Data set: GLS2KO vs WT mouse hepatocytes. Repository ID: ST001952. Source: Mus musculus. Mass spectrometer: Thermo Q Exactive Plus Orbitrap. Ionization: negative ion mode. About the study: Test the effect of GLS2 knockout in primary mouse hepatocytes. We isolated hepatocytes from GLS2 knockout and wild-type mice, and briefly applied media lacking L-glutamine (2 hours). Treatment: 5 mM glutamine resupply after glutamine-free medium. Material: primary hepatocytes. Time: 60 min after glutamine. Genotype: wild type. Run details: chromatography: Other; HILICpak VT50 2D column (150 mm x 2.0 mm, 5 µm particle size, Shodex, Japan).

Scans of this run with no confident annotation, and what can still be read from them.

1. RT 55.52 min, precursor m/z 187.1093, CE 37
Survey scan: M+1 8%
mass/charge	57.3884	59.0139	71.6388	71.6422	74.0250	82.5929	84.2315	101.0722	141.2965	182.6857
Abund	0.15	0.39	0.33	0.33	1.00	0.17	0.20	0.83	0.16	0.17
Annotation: Ion C8H15N2O3-, likely [M-H]- of C8H16N2O3; structure open. Class: Carboxylic acids and derivatives. Confidence 0.98.
Peak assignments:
- 59.0139 C2H3O2-
- 74.0250 C2H4NO2-
- 101.0722 C4H9N2O-

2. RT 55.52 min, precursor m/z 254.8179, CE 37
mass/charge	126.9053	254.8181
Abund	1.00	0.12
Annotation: Reads as inorganic or metal-containing ion. Confidence 0.65.

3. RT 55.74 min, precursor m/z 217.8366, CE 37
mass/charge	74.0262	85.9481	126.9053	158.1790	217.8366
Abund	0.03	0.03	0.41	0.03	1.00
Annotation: Reads as inorganic or metal-containing ion. Confidence 0.65.

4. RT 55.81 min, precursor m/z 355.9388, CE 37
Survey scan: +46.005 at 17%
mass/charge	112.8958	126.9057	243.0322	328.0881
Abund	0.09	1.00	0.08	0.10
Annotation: Reads as inorganic or metal-containing ion. Confidence 0.65.

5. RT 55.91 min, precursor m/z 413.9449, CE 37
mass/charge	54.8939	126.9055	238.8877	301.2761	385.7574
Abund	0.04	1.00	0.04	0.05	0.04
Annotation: Reads as inorganic or metal-containing ion. Confidence 0.65.

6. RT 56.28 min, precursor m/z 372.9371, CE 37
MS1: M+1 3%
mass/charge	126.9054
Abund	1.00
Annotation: Reads as inorganic or metal-containing ion. Confidence 0.65.

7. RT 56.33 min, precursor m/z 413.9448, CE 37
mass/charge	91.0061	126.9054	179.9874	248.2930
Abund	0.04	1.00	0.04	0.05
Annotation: Reads as inorganic or metal-containing ion. Confidence 0.65.

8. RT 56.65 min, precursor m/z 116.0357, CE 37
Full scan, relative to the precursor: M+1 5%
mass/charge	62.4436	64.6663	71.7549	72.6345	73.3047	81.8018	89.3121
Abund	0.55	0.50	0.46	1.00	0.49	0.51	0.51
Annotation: Ion formula C4H6NO3-; adduct and structure open. A better scan would help confirm this. Much of the strong signal is not assigned to this ion.

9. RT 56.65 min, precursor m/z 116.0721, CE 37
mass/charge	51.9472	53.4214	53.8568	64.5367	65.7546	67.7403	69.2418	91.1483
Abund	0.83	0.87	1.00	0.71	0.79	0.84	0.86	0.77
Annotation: Ion formula C5H10NO2-; adduct and structure open. A better scan would help confirm this. Much of the strong signal is not assigned to this ion. The spectrum may be mixed.

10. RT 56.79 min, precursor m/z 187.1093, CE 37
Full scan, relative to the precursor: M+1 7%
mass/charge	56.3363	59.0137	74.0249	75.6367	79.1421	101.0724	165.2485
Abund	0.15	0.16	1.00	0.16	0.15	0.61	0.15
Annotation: Ion C8H15N2O3-, likely [M-H]- of C8H16N2O3; structure open. Confidence 0.98.
Peak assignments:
- 59.0137 C2H3O2-
- 74.0249 C2H4NO2-
- 101.0724 C4H9N2O-

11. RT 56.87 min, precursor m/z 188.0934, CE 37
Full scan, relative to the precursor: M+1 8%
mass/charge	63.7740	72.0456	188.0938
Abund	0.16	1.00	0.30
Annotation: Ion C8H14NO4-, likely [M-H]- of C8H15NO4; structure open. A better scan would help confirm this. Confidence 0.85.
Peak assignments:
- 72.0456 C3H6NO-
- 188.0938 precursor

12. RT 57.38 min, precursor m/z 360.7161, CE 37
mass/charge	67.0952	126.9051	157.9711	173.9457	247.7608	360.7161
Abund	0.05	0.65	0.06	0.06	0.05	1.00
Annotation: Reads as inorganic or metal-containing ion. Confidence 0.65.

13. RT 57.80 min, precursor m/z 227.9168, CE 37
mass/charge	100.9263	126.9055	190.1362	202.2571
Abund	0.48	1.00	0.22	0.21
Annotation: Reads as inorganic or metal-containing ion. Confidence 0.65.

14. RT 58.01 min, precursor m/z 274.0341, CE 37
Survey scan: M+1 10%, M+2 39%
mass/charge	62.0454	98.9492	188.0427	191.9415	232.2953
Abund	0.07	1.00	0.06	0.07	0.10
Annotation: Reads as inorganic or metal-containing ion. Confidence 0.65.

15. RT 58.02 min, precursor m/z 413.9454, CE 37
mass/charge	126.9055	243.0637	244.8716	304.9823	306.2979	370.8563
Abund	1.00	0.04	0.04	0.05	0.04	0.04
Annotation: Reads as inorganic or metal-containing ion. Confidence 0.65.
